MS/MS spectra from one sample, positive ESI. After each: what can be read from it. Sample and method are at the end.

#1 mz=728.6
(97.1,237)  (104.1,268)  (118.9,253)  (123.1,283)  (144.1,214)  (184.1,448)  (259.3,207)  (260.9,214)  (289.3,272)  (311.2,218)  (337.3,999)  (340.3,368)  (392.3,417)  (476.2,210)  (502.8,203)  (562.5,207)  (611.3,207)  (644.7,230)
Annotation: Tentative composition C41H79NO7P+. A better scan would help confirm this. Retention time: 7.4 min.

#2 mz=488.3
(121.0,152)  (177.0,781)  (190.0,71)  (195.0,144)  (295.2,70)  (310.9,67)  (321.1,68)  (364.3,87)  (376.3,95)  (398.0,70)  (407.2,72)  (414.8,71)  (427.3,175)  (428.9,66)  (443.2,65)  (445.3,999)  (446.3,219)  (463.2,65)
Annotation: Tentative composition C23H48NNaO6P+. Retention time: 6.9 min.

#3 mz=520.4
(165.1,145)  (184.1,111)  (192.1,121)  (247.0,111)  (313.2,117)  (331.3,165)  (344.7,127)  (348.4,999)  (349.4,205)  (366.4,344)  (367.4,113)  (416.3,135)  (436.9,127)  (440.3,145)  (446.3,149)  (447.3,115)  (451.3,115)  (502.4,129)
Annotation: The ion is C27H55NO6P+. A better scan would help confirm this. Retention time: 7.7 min.

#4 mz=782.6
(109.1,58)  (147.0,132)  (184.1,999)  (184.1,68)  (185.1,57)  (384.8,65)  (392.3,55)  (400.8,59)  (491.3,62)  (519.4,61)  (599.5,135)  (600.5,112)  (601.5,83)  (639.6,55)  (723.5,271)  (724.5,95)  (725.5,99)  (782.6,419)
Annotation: Tentative composition C42H82NNaO8P+. Class: Glycerophospholipids. Retention time: 7.4 min.

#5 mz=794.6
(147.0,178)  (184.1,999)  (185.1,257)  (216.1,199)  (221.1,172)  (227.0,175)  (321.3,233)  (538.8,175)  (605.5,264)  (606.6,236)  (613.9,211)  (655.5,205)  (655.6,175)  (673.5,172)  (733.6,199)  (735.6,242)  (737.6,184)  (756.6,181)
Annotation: Tentative composition C44H86NNaO7P+. This ion alone may not settle the call. Retention time: 7.5 min.

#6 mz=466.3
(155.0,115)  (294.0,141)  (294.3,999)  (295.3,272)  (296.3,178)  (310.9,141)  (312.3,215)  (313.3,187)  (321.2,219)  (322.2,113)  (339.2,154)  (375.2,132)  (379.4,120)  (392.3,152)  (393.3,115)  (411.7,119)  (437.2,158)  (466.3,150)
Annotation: Tentative composition C23H49NO6P+. A better scan would help confirm this. Retention time: 7.0 min.

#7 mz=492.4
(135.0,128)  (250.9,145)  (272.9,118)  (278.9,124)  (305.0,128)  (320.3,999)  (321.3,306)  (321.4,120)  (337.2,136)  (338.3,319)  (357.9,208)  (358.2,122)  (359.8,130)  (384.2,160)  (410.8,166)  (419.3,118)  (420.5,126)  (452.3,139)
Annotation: Tentative composition C25H51NO6P+. A better scan would help confirm this. Retention time: 7.0 min.

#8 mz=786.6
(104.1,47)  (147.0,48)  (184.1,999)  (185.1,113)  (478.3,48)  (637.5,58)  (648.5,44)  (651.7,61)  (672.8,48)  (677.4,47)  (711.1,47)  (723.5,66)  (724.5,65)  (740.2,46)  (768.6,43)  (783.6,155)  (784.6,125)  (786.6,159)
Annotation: Peaks explained: 184.1 C5H15NO4P+, 147.0 C4H4O4P+. Tentative composition C44H85NO8P+. Retention time: 6.9 min.

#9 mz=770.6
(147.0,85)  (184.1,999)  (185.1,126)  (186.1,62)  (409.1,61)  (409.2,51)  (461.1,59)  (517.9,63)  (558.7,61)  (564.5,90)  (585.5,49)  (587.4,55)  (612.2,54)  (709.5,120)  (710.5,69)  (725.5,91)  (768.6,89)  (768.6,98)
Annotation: A weak lead: PC O-36:3, C44H85NO7P, [M]+. Retention time: 7.5 min.

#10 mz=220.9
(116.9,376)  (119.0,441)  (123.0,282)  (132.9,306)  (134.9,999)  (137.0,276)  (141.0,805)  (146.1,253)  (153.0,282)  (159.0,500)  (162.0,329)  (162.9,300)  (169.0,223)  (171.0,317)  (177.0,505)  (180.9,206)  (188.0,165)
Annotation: Likely inorganic or metal-containing ion. Retention time: 7.4 min.

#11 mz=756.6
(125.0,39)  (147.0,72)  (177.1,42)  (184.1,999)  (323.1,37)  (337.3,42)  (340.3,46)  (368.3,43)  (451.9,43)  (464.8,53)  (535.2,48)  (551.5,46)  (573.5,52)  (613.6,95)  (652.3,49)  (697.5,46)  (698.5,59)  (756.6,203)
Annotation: Likely formula C42H78NO8P ([M+H]+, ion C42H79NO8P+). Retention time: 7.4 min.

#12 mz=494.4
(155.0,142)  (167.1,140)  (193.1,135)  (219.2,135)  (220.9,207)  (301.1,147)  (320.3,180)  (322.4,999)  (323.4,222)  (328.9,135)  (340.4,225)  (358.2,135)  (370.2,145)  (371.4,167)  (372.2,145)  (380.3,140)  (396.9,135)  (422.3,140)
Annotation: The ion is C25H53NO6P+. A better scan would help confirm this. Retention time: 7.6 min.

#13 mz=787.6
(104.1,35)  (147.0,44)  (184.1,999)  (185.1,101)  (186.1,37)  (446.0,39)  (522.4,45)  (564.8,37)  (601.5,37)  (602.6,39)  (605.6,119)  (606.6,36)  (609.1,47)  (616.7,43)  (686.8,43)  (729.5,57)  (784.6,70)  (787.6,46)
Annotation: Tentative composition C44H85NO8P+. What was isolated is the M+1 isotope of that ion. Retention time: 7.1 min.

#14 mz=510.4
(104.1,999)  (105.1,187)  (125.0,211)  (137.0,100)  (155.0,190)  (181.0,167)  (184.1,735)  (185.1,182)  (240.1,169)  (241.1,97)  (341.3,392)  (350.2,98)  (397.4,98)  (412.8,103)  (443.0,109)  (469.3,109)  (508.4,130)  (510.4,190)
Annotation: Tentative composition C26H57NO6P+. Retention time: 7.1 min.

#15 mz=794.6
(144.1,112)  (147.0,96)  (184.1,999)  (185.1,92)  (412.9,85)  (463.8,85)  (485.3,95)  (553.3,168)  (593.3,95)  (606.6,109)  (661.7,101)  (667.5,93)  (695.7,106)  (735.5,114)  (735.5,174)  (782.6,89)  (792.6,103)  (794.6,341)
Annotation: Fragment formulas: 606.6 C35H77NO4P+, 185.1 C9H13O4+, 184.1 C5H15NO4P+. A weak lead: PC O-38:5, C46H84NO7P, [M+H]+. Retention time: 7.9 min.

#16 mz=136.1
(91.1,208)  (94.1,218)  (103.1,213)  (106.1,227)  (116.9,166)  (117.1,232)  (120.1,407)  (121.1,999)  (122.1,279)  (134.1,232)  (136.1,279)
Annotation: Tentative composition C9H14N+. A better scan would help confirm this. Retention time: 7.8 min.

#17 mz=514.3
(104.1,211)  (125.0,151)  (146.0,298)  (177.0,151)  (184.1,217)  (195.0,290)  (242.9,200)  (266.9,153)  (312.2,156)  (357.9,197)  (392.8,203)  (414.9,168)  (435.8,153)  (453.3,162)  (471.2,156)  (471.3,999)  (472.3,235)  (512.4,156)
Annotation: The ion is C25H50NNaO6P+. This ion alone may not settle the call. Retention time: 7.1 min.

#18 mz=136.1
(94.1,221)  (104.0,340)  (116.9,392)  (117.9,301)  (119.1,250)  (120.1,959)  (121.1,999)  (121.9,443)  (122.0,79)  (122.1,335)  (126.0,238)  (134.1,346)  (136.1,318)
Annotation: Tentative composition C9H14N+. Retention time: 7.2 min.

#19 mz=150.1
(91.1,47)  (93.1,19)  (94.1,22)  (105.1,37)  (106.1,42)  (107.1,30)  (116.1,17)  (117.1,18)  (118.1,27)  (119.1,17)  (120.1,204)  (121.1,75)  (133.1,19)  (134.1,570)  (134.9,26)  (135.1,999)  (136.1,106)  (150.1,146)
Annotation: Tentative composition C10H16N+. A better scan would help confirm this. Retention time: 7.7 min.

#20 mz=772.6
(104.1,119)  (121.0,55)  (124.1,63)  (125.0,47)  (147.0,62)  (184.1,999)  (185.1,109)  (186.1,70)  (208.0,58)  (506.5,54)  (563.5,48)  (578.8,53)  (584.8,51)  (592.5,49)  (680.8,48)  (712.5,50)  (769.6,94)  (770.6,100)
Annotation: Probably PC O-36:2, C44H86NO7P, as [M+H]+. Retention time: 7.4 min.

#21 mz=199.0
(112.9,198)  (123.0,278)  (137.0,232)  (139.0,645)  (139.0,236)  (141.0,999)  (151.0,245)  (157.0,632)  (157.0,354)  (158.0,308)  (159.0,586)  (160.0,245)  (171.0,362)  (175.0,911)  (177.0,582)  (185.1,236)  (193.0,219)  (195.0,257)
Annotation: Likely inorganic or metal-containing ion. Retention time: 7.4 min.

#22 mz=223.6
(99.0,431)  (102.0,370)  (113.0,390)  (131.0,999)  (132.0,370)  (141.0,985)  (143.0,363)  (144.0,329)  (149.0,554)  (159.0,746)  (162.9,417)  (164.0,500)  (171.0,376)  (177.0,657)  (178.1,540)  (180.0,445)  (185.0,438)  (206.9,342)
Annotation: Likely inorganic or metal-containing ion. Retention time: 7.6 min.

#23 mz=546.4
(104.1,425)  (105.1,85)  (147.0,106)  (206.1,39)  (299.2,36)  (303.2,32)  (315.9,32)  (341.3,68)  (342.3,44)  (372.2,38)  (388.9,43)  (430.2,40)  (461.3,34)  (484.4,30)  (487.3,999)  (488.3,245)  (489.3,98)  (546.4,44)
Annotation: A weak lead: LPC 18:0, C26H54NO7P, [M+Na]+. Retention time: 6.9 min.

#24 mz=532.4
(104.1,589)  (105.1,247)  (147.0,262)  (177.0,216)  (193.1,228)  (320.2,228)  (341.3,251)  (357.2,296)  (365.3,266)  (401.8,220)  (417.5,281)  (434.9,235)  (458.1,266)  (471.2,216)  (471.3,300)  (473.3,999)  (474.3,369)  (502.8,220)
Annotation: Tentative composition C26H56NNaO6P+. A better scan would help confirm this. Retention time: 7.1 min.

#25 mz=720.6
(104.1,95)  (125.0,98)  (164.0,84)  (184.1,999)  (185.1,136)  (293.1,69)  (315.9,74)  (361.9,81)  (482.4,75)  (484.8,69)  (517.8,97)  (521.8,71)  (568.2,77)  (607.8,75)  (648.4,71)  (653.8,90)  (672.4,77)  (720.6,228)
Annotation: Tentative composition C40H83NO7P+. Retention time: 7.3 min.

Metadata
Species: Homo sapiens
MS platform: maXis
Method: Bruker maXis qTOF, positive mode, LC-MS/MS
Clinical group: cystic fibrosis
Extract: ethyl acetate then methanol
Material: sputum
Project: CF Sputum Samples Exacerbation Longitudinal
